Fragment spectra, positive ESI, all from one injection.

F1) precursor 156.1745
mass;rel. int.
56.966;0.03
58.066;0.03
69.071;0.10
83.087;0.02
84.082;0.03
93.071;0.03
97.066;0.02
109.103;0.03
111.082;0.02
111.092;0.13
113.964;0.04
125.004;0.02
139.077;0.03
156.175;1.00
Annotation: Ion formula C10H22N+; adduct and structure open. Collision energy 35.

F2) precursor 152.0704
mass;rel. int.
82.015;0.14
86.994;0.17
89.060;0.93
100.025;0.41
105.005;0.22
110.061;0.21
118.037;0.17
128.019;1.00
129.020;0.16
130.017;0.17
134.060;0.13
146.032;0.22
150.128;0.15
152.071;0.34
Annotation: Ion formula C8H10NO2+; adduct and structure open. Some main peaks are unassigned, so the spectrum may be mixed. Collision energy 35.

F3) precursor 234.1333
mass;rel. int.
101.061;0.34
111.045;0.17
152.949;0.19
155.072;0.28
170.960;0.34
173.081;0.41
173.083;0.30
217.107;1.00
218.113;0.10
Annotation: Ion formula probably C10H20NO5+. This spectrum alone may not be enough to confirm it. Collision energy 35.

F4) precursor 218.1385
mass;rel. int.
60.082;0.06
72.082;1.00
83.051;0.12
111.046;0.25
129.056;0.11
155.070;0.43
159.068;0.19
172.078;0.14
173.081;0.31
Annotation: Ion formula probably C10H20NO4+. This spectrum alone may not be enough to confirm it. Collision energy 35.
Annotated peaks: 155.070 = C8H11O3+; 173.081 = C8H13O4+

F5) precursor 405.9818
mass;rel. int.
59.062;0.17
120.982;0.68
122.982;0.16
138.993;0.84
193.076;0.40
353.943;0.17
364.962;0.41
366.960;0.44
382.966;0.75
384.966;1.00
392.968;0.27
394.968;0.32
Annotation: Likely inorganic or metal-containing ion. Collision energy 35.

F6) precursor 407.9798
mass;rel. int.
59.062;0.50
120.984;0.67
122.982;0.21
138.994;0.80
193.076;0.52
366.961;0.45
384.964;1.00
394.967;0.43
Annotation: Likely inorganic or metal-containing ion. Collision energy 35.

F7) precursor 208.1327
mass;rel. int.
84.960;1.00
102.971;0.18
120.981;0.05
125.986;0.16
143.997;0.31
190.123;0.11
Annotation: Ion formula probably C12H18NO2+. This spectrum alone may not be enough to confirm it. Some main peaks are unassigned, so the spectrum may be mixed. Collision energy 35.

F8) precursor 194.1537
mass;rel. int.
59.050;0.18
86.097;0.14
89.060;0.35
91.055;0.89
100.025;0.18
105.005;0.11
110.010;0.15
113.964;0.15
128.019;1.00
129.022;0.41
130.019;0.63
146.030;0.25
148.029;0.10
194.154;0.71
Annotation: Ion formula probably C12H20NO+. This spectrum alone may not be enough to confirm it. Some main peaks are unassigned, so the spectrum may be mixed. Collision energy 35.

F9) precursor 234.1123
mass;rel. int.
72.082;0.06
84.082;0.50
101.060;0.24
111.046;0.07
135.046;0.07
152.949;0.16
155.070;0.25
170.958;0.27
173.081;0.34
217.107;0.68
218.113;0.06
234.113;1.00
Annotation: By mass alone: 155.070 C8H11O3+. No confident formula. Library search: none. Collision energy 35.

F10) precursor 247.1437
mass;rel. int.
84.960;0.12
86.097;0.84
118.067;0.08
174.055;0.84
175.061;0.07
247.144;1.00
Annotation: Ion formula probably C14H19N2O2+. Collision energy 35.
Annotated peaks: 86.097 = C5H12N+; 174.055 = C10H8NO2+; 247.144 = precursor

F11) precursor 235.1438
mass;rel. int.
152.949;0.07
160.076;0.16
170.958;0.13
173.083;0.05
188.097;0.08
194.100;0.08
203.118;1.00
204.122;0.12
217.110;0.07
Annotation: Ion formula probably C13H19N2O2+. Collision energy 35.
Annotated peaks: 160.076 = C10H10NO+; 203.118 = C12H15N2O+

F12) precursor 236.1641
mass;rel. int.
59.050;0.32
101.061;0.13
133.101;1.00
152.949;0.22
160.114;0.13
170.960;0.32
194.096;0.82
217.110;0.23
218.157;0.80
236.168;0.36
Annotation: Ion formula probably C14H22NO2+. Collision energy 35.

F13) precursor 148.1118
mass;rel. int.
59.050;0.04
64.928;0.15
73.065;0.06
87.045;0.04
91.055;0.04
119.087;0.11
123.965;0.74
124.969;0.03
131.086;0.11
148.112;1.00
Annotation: Precursor loses NH3 to 131.086. By mass alone: 131.086 C10H11+. No confident formula. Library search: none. Collision energy 35.

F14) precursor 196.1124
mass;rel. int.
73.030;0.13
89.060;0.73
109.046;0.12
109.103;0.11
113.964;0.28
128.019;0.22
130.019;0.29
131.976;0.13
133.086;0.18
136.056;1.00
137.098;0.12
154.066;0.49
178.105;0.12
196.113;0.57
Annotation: Precursor loses C3H6 to 154.066. No confident formula. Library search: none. Collision energy 35.

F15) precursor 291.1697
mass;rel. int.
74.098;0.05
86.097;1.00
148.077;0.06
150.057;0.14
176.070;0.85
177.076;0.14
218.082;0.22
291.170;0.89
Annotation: Ion formula probably C16H23N2O3+. Likely class: Indoles and derivatives. Collision energy 35.
Annotated peaks: 86.097 = C5H12N+; 176.070 = C10H10NO2+; 218.082 = C12H12NO3+; 291.170 = precursor

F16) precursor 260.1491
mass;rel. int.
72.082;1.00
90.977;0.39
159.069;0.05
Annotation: Ion formula probably C12H22NO5+. Likely class: Carboxylic acids and derivatives. Collision energy 35.
Annotated peaks: 72.082 = C4H10N+

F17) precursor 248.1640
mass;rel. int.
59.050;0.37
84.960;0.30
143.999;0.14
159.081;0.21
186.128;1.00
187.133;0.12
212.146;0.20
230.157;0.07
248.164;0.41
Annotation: C15H22NO2+; most likely C15H21NO2 as [M+H]+. No structure assigned. Collision energy 35.
Annotated peaks: 59.050 = C3H7O+; 159.081 = C11H11O+; 186.128 = C13H16N+; 248.164 = precursor

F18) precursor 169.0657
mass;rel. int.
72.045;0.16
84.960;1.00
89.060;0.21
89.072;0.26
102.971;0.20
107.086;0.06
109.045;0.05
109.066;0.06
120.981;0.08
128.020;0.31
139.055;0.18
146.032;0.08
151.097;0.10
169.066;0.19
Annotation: Precursor loses CH2O to 139.055. No confident formula. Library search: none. Collision energy 35.

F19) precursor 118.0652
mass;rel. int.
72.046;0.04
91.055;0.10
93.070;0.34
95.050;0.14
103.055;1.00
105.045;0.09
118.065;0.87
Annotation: Ion formula C8H8N+; adduct and structure open. Collision energy 35.

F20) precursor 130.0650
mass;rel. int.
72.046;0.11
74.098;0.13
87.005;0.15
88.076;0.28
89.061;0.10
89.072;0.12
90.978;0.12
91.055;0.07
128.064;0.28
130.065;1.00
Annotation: Ion formula probably C9H8N+. Collision energy 35.

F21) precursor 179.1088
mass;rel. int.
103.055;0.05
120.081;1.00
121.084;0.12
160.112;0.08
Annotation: By mass alone: 103.055 C8H7+. No confident formula. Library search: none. Collision energy 35.

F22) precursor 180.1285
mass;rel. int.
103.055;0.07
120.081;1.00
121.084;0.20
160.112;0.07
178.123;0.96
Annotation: No confident formula. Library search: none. Collision energy 35.

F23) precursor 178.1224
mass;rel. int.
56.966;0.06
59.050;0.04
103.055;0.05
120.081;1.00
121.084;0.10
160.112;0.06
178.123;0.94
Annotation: [M+H]+ of C11H15NO; a weak lead is 5-methyl-2-phenylmorpholine, CC1COC(c2ccccc2)CN1 or something close to it. Collision energy 35.
Possible structures for C11H15NO [M+H]+ (probability): 5-methyl-2-phenylmorpholine, CC1COC(c2ccccc2)CN1, p=0.42; something else, p=0.58
Annotated peaks: 59.050 = C3H7O+; 103.055 = C8H7+; 120.081 = C8H10N+; 160.112 = C11H14N+; 178.123 = precursor

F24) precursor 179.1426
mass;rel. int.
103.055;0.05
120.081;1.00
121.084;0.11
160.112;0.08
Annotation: By mass alone: 120.081 C8H10N+. Possible markers: 120.081 (phenylalanine immonium). No confident formula. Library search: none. Collision energy 35.

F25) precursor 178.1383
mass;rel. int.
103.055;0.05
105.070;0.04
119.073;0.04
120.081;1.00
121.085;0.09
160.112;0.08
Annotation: No confident formula. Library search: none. Collision energy 35.

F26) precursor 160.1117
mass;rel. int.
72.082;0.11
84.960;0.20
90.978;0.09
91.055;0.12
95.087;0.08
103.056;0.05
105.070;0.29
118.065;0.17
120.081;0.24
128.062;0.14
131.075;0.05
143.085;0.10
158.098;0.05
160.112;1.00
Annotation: Ion formula probably C11H14N+. Collision energy 35.
Annotated peaks: 72.082 = C4H10N+; 91.055 = C7H7+; 105.070 = C8H9+; 118.065 = C8H8N+; 120.081 = C8H10N+; 128.062 = C10H8+•; 143.085 = C11H11+; 160.112 = precursor

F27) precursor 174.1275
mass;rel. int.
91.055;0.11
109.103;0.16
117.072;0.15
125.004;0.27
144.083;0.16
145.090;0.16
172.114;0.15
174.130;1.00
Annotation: Ion formula probably C12H16N+. This spectrum alone may not be enough to confirm it. Collision energy 35.

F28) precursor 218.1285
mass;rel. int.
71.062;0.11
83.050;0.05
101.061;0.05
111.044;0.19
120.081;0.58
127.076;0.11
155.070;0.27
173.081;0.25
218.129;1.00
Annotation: By mass alone: 120.081 C8H10N+. Possible markers: 120.081 (phenylalanine immonium). No confident formula. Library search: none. Collision energy 35.

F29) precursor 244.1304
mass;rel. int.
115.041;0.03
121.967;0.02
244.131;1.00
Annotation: Ion formula C13H19NNaO2+; adduct and structure open. Another ion of the same compound would help confirm this. Collision energy 35.
